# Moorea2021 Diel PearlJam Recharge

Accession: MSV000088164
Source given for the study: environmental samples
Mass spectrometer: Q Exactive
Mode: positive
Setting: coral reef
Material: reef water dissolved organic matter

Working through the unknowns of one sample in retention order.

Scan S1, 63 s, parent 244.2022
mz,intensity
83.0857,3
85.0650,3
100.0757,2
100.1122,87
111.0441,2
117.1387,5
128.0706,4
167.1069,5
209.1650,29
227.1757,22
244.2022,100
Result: [M+H]+ of C12H25N3O2; best candidate, uncertain: N'-(6-aminohexyl)hexanediamide, NCCCCCCNC(=O)CCCCC(N)=O.
Possible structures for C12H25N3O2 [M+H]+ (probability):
  N'-(6-aminohexyl)hexanediamide, NCCCCCCNC(=O)CCCCC(N)=O, p=52%
  none of these, p=48%
Annotated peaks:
  100.1122 C6H14N+
  117.1387 C6H17N2+
  128.0706 C6H10NO2+
  209.1650 C12H21N2O+ (loss of H2O + NH3)
  227.1757 C12H23N2O2+ (loss of NH3)
  244.2022 C12H26N3O2+ precursor

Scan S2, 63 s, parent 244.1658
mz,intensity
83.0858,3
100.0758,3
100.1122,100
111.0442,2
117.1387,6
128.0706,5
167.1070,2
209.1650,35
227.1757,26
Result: Tentative composition C11H22N3O3+. A better scan would help confirm this.
Annotated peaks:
  100.1122 C6H14N+
  117.1387 C6H17N2+
  128.0706 C6H10NO2+

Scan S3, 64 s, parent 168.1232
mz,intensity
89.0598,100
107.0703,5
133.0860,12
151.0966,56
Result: [M+NH4]+ of C6H14O4, probably Triethylene glycol, OCCOCCOCCO. Class: Organooxygen compounds.
Possible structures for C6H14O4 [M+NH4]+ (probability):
  Triethylene glycol, OCCOCCOCCO, p=81%
  none of these, p=19%
Annotated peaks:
  89.0598 C4H9O2+ (*CCOCCO)
  107.0703 C4H11O3+ (*OCCOCCO)
  133.0860 C6H13O3+ (loss of H2O + NH3)
  151.0966 C6H15O4+ (loss of NH3)

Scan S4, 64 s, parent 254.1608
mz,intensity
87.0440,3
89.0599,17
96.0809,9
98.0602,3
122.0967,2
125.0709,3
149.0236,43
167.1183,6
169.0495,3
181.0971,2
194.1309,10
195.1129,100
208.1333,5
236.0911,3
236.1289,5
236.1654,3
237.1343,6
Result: C11H20N5O2+; most likely C11H19N5O2 as [M+H]+. No structure assigned. A better scan would help confirm this.
Possible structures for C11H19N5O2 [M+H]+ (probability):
  Verpacamide A, NC(N)=NCCCC1NC(=O)C2CCCN2C1=O, p=48%
  none of these, p=52%
Annotated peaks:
  96.0809 C6H10N+
  167.1183 C9H15N2O+ (loss of C2H5N3O)
  195.1129 C10H15N2O2+ (loss of CH5N3)
  237.1343 C11H17N4O2+ (loss of NH3)

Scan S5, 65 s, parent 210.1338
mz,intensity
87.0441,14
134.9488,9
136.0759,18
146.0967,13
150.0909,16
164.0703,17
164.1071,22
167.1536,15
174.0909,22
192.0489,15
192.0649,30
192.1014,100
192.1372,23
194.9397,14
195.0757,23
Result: Tentative composition C8H20NO5+. This spectrum alone may not be enough to confirm it.

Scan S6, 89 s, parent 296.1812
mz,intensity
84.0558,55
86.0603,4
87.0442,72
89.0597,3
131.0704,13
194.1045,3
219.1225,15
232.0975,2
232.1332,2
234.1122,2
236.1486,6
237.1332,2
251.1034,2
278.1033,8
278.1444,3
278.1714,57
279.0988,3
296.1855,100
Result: Losses from the precursor: H2O to 278.1714. Low-mass fragments fit 131.0704 C6H11O3+, 87.0442 C4H7O2+, 86.0603 C4H8NO+, 84.0558 C3H6N3+. Candidate ion formulas, none certain: C11H26N3O6+ 0.13. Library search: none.

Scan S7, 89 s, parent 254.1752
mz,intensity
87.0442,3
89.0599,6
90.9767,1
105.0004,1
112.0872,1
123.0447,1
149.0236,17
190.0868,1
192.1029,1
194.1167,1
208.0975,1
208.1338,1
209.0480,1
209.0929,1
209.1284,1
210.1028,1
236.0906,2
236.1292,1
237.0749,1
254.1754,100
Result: Tentative composition C14H24NO3+. A better scan would help confirm this.

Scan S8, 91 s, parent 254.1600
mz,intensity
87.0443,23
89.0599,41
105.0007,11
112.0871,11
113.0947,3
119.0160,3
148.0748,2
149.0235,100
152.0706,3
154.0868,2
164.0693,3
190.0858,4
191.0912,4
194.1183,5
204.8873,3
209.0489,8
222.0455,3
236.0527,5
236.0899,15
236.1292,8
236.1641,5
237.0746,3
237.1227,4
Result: Tentative composition C10H24NO6+. A better scan would help confirm this.

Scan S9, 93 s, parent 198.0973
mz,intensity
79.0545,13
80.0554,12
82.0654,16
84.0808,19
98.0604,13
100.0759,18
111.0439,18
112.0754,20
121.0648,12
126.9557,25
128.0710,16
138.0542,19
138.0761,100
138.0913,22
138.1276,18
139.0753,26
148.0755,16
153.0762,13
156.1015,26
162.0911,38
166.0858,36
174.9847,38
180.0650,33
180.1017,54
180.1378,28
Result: Losses from the precursor: CH3NO to 153.0762, C2H4O2 to 138.0761. Low-mass fragments fit 153.0762 C5H13O5+. Formula: undetermined. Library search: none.

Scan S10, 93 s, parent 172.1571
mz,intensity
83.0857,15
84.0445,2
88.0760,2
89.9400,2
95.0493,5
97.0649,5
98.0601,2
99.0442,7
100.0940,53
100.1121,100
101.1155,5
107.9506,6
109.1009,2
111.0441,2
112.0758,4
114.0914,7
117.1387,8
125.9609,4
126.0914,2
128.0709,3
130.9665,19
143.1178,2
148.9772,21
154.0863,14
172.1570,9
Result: Low-mass fragments fit 117.1387 C6H17N2+, 114.0914 C6H12NO+, 100.1121 C6H14N+. Formula: undetermined. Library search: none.

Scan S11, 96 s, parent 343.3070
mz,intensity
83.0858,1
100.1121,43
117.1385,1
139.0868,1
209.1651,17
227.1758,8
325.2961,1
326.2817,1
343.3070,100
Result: [M+H]+ of C18H38N4O2; best candidate, uncertain: N,N'-bis(6-aminohexyl)hexanediamide, NCCCCCCNC(=O)CCCCC(=O)NCCCCCCN.
Possible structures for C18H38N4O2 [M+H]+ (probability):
  N,N'-bis(6-aminohexyl)hexanediamide, NCCCCCCNC(=O)CCCCC(=O)NCCCCCCN, p=58%
  none of these, p=42%
Annotated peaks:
  100.1121 C6H14N+
  227.1758 C12H23N2O2+
  343.3070 C18H39N4O2+ precursor

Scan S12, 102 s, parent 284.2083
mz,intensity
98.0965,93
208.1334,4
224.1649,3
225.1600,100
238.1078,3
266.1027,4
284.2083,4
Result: Low-mass fragments fit 98.0965 C6H12N+. Formula: undetermined. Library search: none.

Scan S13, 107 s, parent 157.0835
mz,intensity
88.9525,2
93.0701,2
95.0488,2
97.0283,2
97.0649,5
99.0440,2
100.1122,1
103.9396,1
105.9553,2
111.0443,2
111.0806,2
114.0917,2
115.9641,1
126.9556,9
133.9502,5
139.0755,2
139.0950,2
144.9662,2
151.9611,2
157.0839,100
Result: Tentative composition C6H14NaO3+. This ion alone may not settle the call.

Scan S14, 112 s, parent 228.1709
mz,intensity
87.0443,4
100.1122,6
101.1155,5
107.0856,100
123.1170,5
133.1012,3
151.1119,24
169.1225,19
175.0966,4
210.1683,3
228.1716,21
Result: Candidate ion formulas, none certain: C11H22N3O2+ 0.79. Top candidate: [M+H]+ of C11H21N3O2. Under C11H22N3O2+: fragment formulas: 169.1225 C10H17O2+, 151.1119 C10H15O+, 123.1170 C9H15+, 107.0856 C8H11+, 100.1122 C6H14N+, 87.0443 C4H7O2+. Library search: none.

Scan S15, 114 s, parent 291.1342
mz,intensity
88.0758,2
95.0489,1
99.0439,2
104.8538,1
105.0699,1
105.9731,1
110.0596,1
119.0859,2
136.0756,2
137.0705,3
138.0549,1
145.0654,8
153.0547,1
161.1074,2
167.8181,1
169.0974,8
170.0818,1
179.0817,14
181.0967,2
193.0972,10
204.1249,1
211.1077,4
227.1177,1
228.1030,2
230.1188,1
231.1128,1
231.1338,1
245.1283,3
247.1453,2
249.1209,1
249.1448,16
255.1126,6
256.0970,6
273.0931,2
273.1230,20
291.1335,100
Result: C15H19N2O4+; most likely C15H18N2O4 as [M+H]+. No structure assigned.
Annotated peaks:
  88.0758 C4H10NO+
  95.0489 C6H7O+
  99.0439 C5H7O2+
  105.0699 C8H9+
  110.0596 C6H8NO+
  119.0859 C9H11+
  136.0756 C8H10NO+
  137.0705 C7H9N2O+
  138.0549 C7H8NO2+
  145.0654 C10H9O+
  153.0547 C8H9O3+
  161.1074 C10H13N2+
  169.0974 C8H13N2O2+
  179.0817 C9H11N2O2+
  181.0967 C9H13N2O2+
  193.0972 C10H13N2O2+ (loss of C5H6O2)
  211.1077 C10H15N2O3+ (loss of C5H4O)
  227.1177 C14H15N2O+ (loss of CH2O2 + H2O)
  228.1030 C14H14NO2+ (loss of CH5NO2)
  230.1188 C14H16NO2+ (loss of CH3NO2)
  231.1128 C13H15N2O2+ (loss of C2H4O2)
  245.1283 C14H17N2O2+ (loss of CH2O2)
  247.1453 C14H19N2O2+ (loss of CO2)
  255.1126 C15H15N2O2+ (loss of 2 H2O)
  256.0970 C15H14NO3+ (loss of H2O + NH3)
  273.1230 C15H17N2O3+ (loss of H2O)
  291.1335 C15H19N2O4+ precursor
